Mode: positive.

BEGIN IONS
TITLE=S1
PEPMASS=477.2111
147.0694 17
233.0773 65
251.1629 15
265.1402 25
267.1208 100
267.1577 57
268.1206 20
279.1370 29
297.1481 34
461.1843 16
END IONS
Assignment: Tentative composition C25H33O9+. This scan alone may not settle the call. Elutes at 3.4 min.

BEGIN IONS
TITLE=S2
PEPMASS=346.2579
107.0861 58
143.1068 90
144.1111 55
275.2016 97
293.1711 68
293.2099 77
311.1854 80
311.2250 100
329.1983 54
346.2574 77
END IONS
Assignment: Tentative composition C18H36NO5+. This scan alone may not settle the call. Much of the strong signal is not assigned to this ion. Elutes at 3.5 min.

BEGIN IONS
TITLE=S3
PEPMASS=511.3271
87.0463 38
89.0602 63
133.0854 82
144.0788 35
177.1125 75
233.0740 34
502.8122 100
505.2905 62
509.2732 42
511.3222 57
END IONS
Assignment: Fragments with one fitting formula: 89.0602 C4H9O2+. Elutes at 3.5 min.

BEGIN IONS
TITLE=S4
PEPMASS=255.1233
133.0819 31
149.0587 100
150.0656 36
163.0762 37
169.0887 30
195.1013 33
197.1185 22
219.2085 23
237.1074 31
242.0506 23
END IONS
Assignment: C13H19O5+; most likely C13H18O5 as [M+H]+. No structure assigned. Much of the strong signal is not assigned to this ion. Elutes at 3.5 min.

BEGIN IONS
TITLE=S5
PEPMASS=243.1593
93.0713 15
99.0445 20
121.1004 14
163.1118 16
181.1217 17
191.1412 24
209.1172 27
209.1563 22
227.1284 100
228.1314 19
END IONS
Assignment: Tentative composition C13H23O4+. (p = 0.54). Elutes at 3.7 min.
Peaks:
- 99.0445 = C5H7O2+
- 121.1004 = C9H13+
- 163.1118 = C11H15O+ (loss of C2H8O3)
- 181.1217 = C11H17O2+ (loss of C2H6O2)
- 209.1172 = C12H17O3+ (loss of CH6O)
- 227.1284 = C12H19O4+ (loss of CH4)

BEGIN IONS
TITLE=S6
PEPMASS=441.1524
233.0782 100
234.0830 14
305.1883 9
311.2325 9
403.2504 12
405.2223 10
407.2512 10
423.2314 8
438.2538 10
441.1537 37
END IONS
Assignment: Tentative composition C22H26NaO8+. (p = 0.87). Elutes at 3.7 min.
Peaks:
- 233.0782 = C11H14NaO4+
- 441.1537 = C22H26NaO8+ (precursor)

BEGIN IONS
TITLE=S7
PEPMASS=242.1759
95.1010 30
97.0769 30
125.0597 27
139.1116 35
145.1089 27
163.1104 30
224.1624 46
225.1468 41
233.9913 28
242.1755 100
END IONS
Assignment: Composition C13H24NO3+; not identified further. Much of the strong signal is not assigned to this ion. Elutes at 3.9 min.

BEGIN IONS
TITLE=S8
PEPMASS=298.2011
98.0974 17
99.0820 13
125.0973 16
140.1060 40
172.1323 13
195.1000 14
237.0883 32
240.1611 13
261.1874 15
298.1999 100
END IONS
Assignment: Tentative composition C16H28NO4+. Elutes at 3.9 min.

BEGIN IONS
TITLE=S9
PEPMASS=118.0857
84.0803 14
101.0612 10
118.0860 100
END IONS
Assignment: Composition C5H12NO2+; not identified further. This scan alone may not settle the call. Elutes at 3.9 min.

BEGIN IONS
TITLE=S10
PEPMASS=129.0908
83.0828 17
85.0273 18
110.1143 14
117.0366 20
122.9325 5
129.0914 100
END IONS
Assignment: C7H13O2+; most likely C7H12O2 as [M+H]+. No structure assigned. Elutes at 3.9 min.

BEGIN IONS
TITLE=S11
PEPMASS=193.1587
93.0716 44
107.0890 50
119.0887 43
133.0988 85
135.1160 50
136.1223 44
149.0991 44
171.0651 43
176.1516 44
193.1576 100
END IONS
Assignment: Tentative composition C13H21O+. Much of the strong signal is not assigned to this ion. Elutes at 4.0 min.

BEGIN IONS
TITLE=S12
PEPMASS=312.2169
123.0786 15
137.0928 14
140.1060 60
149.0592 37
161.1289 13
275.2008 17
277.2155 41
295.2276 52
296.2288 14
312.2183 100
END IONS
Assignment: C17H30NO4+; most likely C17H29NO4 as [M+H]+. No structure assigned. Elutes at 4.2 min.

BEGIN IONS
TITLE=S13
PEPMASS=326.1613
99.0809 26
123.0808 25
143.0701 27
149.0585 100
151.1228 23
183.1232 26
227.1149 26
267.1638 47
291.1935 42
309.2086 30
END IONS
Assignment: Tentative composition C16H24NO6+. This scan alone may not settle the call. Much of the strong signal is not assigned to this ion. Elutes at 4.3 min.

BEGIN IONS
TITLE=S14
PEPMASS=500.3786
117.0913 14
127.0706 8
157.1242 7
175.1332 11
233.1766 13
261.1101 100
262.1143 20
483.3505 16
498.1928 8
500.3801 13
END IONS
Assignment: Losses from the precursor: NH3 to 483.3505. Fragments with one fitting formula: 117.0913 C6H13O2+. Elutes at 4.5 min.

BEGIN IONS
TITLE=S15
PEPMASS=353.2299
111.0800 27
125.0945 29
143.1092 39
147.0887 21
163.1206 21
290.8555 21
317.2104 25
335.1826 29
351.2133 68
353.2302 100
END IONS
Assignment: No annotation. Elutes at 4.6 min.

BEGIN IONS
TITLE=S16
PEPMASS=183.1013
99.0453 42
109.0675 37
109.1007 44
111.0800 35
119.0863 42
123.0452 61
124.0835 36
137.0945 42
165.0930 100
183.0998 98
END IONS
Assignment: Losses from the precursor: CH2O2 to 137.0945, C2H2O3 to 109.1007. Fragments with one fitting formula: 119.0863 C9H11+, 109.1007 C8H13+. Elutes at 4.7 min.

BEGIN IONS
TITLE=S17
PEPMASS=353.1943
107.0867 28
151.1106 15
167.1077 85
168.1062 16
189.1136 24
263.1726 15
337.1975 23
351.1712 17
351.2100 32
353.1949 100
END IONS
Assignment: Tentative composition C17H30NaO6+. This ion alone may not settle the call. Elutes at 4.8 min.

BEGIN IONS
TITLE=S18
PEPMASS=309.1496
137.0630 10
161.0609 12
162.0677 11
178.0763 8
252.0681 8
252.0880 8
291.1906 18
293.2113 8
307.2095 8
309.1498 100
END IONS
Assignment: Tentative composition C20H21O3+. Elutes at 4.9 min.

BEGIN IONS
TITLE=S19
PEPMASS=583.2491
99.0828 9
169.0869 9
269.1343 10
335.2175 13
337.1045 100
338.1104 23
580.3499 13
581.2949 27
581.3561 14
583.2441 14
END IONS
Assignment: Fragments with one fitting formula: 169.0869 C9H13O3+. Elutes at 4.9 min.

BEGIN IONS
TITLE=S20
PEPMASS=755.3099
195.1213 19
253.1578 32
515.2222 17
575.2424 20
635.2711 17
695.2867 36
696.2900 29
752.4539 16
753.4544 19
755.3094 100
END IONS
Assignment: Tentative composition C34H52NaO17+. (p = 0.54). Elutes at 5.0 min.
Peaks:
- 515.2222 = C26H36NaO9+
- 695.2867 = C32H48NaO15+ (loss of C2H4O2)
- 755.3094 = C34H52NaO17+ (precursor)

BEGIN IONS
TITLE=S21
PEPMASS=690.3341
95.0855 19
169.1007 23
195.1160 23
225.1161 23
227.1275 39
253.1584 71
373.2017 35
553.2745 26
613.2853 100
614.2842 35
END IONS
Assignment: Tentative composition C32H52NO15+. This ion alone may not settle the call. (p = 0.68). Elutes at 5.0 min.
Peaks:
- 95.0855 = C7H11+
- 169.1007 = C13H13+
- 195.1160 = C15H15+
- 225.1161 = C15H15NO+•
- 227.1275 = C12H19O4+
- 253.1584 = C18H21O+
- 373.2017 = C22H29O5+
- 553.2745 = C24H43NO13+•
- 613.2853 = C30H45O13+ (loss of C2H7NO2)
- 614.2842 = C29H44NO13+ (loss of C3H8O2)

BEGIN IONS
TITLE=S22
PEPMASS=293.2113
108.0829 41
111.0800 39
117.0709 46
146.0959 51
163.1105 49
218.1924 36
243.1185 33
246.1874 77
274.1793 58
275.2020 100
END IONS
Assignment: Tentative composition C18H29O3+. Much of the strong signal is not assigned to this ion. Elutes at 5.0 min.

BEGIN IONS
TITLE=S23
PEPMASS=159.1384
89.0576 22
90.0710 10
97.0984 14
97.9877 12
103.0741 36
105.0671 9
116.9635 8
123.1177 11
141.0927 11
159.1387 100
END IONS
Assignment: C9H19O2+; most likely C9H18O2 as [M+H]+. No structure assigned. Elutes at 5.1 min.

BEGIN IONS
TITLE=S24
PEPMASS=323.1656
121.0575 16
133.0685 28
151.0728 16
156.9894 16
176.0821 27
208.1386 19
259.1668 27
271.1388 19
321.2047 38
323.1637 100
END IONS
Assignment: Tentative composition C21H23O3+. This scan alone may not settle the call. Much of the strong signal is not assigned to this ion. Elutes at 5.4 min.

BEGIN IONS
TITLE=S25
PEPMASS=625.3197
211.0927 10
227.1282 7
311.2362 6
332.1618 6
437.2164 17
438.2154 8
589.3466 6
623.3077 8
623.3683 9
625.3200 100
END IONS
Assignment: Composition C30H50NaO12+; not identified further. This ion alone may not settle the call. Elutes at 5.4 min.

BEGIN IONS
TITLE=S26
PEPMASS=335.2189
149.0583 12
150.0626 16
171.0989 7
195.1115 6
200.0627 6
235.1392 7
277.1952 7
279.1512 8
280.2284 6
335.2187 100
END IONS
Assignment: Tentative composition C18H32NaO4+. This ion alone may not settle the call. Elutes at 5.4 min.

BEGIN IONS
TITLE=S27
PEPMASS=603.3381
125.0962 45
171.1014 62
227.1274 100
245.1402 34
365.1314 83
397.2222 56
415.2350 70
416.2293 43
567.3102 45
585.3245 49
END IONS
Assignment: Composition C30H51O12+; not identified further. This scan alone may not settle the call. Elutes at 5.4 min.

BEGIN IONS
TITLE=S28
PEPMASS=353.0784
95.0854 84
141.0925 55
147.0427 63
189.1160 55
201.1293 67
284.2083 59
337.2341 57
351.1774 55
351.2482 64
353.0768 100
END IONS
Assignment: [M+Na]+ of C16H15ClN4O2; a weak lead is 8-(3-chlorostyryl)caffeine, Cn1c(=O)c2c(nc(C=Cc3cccc(Cl)c3)n2C)n(C)c1=O or something close to it. Much of the strong signal is not assigned to this ion. Elutes at 5.6 min.

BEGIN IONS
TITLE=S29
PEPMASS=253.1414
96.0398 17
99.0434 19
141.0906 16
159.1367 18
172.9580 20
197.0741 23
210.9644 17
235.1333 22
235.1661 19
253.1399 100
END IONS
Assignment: Tentative composition C12H22NaO4+. This ion alone may not settle the call. Elutes at 5.7 min.

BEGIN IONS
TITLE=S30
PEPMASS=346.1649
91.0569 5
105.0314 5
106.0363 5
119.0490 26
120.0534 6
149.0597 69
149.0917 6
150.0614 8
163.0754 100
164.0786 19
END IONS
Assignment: Composition C19H24NO5+; not identified further. This scan alone may not settle the call. (p = 0.95). Elutes at 5.8 min.
Peaks:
- 119.0490 = C8H7O+
- 149.0597 = C9H9O2+
- 163.0754 = C10H11O2+

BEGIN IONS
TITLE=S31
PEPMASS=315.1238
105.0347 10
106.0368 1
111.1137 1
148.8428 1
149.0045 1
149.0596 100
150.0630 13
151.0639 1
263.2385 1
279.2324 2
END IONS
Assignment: [M+H]+ of C18H18O5; a weak lead is Diethylene glycol dibenzoate, O=C(OCCOCCOC(=O)c1ccccc1)c1ccccc1 or something close to it. This scan alone may not settle the call. (p = 0.52). Elutes at 6.1 min.
Peaks:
- 149.0596 = C9H9O2+
Chance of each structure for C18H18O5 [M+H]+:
- Diethylene glycol dibenzoate, O=C(OCCOCCOC(=O)c1ccccc1)c1ccccc1 0.31
- something else 0.69

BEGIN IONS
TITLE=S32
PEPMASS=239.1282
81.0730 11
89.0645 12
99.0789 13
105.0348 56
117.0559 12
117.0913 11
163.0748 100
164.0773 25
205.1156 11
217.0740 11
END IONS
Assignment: C13H19O4+; most likely C13H18O4 as [M+H]+. No structure assigned. Elutes at 6.3 min.

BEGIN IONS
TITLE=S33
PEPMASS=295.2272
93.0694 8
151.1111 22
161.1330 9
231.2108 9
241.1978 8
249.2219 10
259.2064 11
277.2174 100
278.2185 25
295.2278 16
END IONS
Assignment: Probably FA 18:3;O, C18H30O3, as [M+H]+. (p = 0.71). Elutes at 6.3 min.
Peaks:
- 93.0694 = C7H9+
- 151.1111 = C10H15O+
- 161.1330 = C12H17+
- 231.2108 = C17H27+ (loss of CH2O2 + H2O)
- 249.2219 = C17H29O+ (loss of CH2O2)
- 259.2064 = C18H27O+ (loss of 2 H2O)
- 277.2174 = C18H29O2+ (loss of H2O)
- 295.2278 = C18H31O3+ (precursor)

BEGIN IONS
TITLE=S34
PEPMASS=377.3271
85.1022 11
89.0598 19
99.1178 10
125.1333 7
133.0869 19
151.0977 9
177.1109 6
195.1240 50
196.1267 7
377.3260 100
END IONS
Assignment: Composition C21H45O5+; not identified further. This scan alone may not settle the call. Elutes at 6.8 min.

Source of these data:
Organism: Homo sapiens
MS platform: maXis
Preparation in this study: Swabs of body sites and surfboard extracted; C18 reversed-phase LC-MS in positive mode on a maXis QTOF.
Sample metadata: material: skin swab: Mouth; method: C18 reversed phase, positive mode, maXis
Project: Surferbiome Ireland
Tags: surfer, american gut
